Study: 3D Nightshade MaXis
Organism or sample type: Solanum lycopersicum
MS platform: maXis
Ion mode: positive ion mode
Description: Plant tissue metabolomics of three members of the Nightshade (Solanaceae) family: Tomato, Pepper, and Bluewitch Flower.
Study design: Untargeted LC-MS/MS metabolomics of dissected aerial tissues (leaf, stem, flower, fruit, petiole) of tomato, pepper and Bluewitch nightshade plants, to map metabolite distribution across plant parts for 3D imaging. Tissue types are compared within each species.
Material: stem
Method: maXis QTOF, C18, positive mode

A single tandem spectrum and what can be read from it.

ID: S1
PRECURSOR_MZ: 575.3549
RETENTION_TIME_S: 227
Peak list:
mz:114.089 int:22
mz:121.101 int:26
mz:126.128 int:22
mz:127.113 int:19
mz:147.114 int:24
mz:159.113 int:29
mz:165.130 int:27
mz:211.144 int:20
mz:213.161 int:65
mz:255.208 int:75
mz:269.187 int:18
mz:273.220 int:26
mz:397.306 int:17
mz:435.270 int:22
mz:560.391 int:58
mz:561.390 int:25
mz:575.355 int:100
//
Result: Small ions: 126.128 C8H16N+, 121.101 C9H13+. Formula: undetermined. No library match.
